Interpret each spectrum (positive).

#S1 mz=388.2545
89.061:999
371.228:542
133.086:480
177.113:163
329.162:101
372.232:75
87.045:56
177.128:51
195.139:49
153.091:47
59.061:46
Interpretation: Mass differences fit NH3 to 371.228. [M+NH4]+ of C16H34O9, probably Octaethylene glycol, OCCOCCOCCOCCOCCOCCOCCOCCO. Likely class: Organooxygen compounds. tR 1.7 min.
Chance of each structure for C16H34O9 [M+NH4]+: Octaethylene glycol, OCCOCCOCCOCCOCCOCCOCCOCCO: 0.89 | none of these: 0.11

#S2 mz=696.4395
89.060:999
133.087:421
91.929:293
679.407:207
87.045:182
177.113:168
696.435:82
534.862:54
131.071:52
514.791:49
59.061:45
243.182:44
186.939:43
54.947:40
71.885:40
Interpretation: [M+NH4]+ of C30H62O16, probably HO-PEG15-OH, OCCOCCOCCOCCOCCOCCOCCOCCOCCOCCOCCOCCOCCOCCOCCO. Likely class: Organooxygen compounds. tR 1.6 min.
Chance of each structure for C30H62O16 [M+NH4]+: HO-PEG15-OH, OCCOCCOCCOCCOCCOCCOCCOCCOCCOCCOCCOCCOCCOCCOCCO: 0.85 | none of these: 0.15

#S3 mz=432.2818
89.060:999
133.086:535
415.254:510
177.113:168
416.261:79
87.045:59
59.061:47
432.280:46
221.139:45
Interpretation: Fragments: 415.254 C18H39O10+, 177.113 C8H17O4+, 133.086 C6H13O3+, 89.060 C4H9O2+. [M+NH4]+ of C18H38O10, probably Nonaethylene glycol, OCCOCCOCCOCCOCCOCCOCCOCCOCCO. Likely class: Organooxygen compounds. tR 1.6 min.
Chance of each structure for C18H38O10 [M+NH4]+: Nonaethylene glycol, OCCOCCOCCOCCOCCOCCOCCOCCOCCO: 0.87 | none of these: 0.13

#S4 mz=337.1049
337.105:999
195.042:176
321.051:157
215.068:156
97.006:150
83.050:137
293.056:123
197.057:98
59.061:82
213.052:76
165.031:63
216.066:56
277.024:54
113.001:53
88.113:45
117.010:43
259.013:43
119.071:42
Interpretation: The ion is C15H22KO6+. Another ion of the same compound would help confirm this. tR 1.7 min.

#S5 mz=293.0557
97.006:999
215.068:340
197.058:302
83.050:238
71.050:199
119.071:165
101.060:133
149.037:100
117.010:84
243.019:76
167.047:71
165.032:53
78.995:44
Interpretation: Ion C7H19O8P2+, likely [M+H]+ of C7H18O8P2; structure open. Likely class: Organic phosphonic acids and derivatives. This scan alone may not settle the call. tR 1.6 min.
Chance of each structure for C7H18O8P2 [M+H]+: CP(=O)(O)OCC(CO)(CO)COP(C)(=O)O: 0.37 | none of these: 0.63

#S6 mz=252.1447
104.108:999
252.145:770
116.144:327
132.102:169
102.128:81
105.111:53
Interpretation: Assigned ions: 132.102 C6H14NO2+, 116.144 C7H18N+, 104.108 C5H14NO+, 102.128 C6H16N+. Ion C10H22NO6+, likely [M]+ of C10H22NO6; structure open. tR 1.6 min.
Chance of each structure for C10H22NO6 [M]+: C[N+](C)(C)CCOC(=O)C(O)C(O)C(O)CO (in silico): 0.20 | none of these: 0.80

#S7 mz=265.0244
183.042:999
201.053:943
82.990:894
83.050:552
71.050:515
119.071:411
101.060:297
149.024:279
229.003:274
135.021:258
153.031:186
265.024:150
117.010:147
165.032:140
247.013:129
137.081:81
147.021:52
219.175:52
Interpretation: Fragment formulas: 183.042 C5H12O5P+, 83.050 C5H7O+, 82.990 H4O3P+. [M+H]+ of C5H14O8P2, probably OCC(CO)(COP(O)O)COP(O)O. tR 1.6 min.
Chance of each structure for C5H14O8P2 [M+H]+: OCC(CO)(COP(O)O)COP(O)O: 0.75 | none of these: 0.25

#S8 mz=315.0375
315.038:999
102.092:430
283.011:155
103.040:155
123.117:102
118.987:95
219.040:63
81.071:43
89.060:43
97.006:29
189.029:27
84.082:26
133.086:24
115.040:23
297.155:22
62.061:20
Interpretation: Fragments: 283.011 C6H14NaO7P2+, 103.040 C4H7O3+. Ion formula probably C7H18NaO8P2+. tR 1.6 min.

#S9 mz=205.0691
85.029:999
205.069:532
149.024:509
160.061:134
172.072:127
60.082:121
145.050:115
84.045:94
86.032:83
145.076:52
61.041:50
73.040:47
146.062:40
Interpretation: [M+Na]+ of C6H14O6; probably Mannitol, OCC(O)C(O)C(O)C(O)CO or a near isomer. Likely class: Organooxygen compounds. This scan alone may not settle the call. tR 1.6 min.
Chance of each structure for C6H14O6 [M+Na]+: Mannitol, OCC(O)C(O)C(O)C(O)CO: 0.87 | none of these: 0.13

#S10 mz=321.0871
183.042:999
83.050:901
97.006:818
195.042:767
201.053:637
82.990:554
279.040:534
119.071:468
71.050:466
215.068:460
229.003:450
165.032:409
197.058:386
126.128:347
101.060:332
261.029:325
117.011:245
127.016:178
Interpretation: Ion formula probably C9H23O8P2+. tR 1.6 min.
Chance of each structure for C9H22O8P2 [M+H]+: COP(O)OCC(CO)(CO)COP(O)OC(C)C (in silico): 0.17 | none of these: 0.83

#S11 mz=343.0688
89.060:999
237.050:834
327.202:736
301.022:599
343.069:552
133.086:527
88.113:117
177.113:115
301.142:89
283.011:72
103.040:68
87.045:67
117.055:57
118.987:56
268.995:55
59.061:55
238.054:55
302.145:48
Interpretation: Mass differences fit C3H6 to 301.022. Low-mass fragments fit 117.055 C5H9O3+, 103.040 C4H7O3+, 89.060 C4H9O2+, 88.113 C5H14N+, 87.045 C4H7O2+, 59.061 C2H7N2+. No formula scored well. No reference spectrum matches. tR 1.7 min.

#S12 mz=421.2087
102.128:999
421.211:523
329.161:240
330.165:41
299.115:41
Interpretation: Low-mass fragments fit 102.128 C6H16N+. Tentative formulas, best first: C20H29N4O6+ 0.09. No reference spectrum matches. tR 1.7 min.

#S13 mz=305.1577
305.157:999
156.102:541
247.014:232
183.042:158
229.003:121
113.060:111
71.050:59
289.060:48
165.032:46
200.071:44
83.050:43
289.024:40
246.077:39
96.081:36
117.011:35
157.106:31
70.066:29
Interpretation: Low-mass fragments fit 96.081 C6H10N+, 71.050 C4H7O+, 70.066 C4H8N+. No formula scored well. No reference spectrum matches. tR 1.7 min.

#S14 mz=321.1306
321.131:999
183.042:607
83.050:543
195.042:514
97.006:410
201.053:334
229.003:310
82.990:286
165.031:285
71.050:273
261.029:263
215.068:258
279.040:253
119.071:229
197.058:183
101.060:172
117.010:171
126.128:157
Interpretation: Ion C15H22NaO6+, likely [M+Na]+ of C15H22O6; structure open. Another ion of the same compound would help confirm this. tR 1.7 min.

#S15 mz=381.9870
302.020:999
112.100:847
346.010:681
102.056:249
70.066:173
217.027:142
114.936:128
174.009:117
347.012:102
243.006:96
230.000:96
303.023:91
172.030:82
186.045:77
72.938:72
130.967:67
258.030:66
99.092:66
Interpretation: Reads as iron adduct ion (FeC13H12NO9+). tR 1.6 min.

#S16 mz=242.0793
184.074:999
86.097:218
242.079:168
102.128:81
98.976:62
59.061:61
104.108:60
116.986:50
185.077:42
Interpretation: Ion formula probably C7H17NO6P+. tR 1.6 min.
Chance of each structure for C7H17NO6P [M+H]+: C[N+](C)(C)CCOP(=O)(O)OCC(=O)O: 0.38 | none of these: 0.62

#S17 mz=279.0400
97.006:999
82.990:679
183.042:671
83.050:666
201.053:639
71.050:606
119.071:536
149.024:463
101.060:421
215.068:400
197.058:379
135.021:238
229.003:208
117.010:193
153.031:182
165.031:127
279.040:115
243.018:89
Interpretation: Ion formula probably C8H17KO6P+. Another ion of the same compound would help confirm this. tR 1.6 min.

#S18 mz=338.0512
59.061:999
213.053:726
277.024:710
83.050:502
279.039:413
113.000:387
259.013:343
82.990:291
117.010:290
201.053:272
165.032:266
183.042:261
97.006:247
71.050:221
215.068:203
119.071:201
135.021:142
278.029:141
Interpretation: Reads as metal adduct ion. tR 1.6 min.

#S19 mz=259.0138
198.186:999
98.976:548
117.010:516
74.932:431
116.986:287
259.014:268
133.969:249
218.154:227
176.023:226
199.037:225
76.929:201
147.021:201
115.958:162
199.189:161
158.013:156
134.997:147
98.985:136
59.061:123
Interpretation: No formula scored well. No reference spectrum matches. tR 1.5 min.

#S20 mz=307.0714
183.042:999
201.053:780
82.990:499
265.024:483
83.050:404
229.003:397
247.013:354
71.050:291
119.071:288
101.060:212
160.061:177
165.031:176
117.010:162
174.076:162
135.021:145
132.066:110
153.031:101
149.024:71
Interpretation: Low-mass fragments fit 132.066 C5H10NO3+, 119.071 C5H11O3+, 71.050 C4H7O+. No formula scored well. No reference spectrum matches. tR 1.6 min.

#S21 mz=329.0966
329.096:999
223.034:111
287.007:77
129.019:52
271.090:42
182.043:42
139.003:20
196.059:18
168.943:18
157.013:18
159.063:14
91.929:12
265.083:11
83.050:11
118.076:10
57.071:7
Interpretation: Ion C11H18N2NaO8+, likely [M+Na]+ of C11H18N2O8; structure open. Likely class: Carboxylic acids and derivatives. Another ion of the same compound would help confirm this. tR 1.5 min.

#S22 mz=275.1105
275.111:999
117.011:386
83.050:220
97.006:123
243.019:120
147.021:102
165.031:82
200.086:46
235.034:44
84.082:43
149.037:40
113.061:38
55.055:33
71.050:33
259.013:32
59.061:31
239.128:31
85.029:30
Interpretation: Low-mass fragments fit 85.029 C4H5O2+, 84.082 C5H10N+, 71.050 C4H7O+, 59.061 C2H7N2+, 55.055 C4H7+. No formula scored well. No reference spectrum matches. tR 1.7 min.

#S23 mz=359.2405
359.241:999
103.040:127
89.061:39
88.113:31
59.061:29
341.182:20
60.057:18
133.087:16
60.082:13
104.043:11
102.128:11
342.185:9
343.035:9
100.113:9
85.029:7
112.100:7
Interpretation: Ion C17H36NaO6+, likely [M+Na]+ of C17H36O6; structure open. Likely class: Organooxygen compounds. Another ion of the same compound would help confirm this. tR 1.7 min.

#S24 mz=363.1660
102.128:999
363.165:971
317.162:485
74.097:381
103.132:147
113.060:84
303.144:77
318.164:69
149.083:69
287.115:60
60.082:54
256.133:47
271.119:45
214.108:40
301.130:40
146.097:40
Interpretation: Mass differences fit CH2O2 to 317.162. Ion formula probably C16H27O9+. Another ion of the same compound would help confirm this. Much of the strong signal is not assigned to this ion. tR 1.7 min.

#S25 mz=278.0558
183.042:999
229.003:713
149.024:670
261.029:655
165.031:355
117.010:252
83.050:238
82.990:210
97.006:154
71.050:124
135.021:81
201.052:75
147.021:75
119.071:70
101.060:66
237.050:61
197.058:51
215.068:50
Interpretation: Ion formula probably C6H18NO7P2+. tR 1.7 min.

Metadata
Species: Homo sapiens
Acquired on: Q-Exactive
Study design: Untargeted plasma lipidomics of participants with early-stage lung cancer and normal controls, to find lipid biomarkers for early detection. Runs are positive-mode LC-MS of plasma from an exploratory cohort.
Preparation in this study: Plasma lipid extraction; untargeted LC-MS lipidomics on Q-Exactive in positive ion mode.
This injection: material: plasma; clinical group: early-stage lung cancer; method: positive mode LC-MS, Q-Exactive
Study: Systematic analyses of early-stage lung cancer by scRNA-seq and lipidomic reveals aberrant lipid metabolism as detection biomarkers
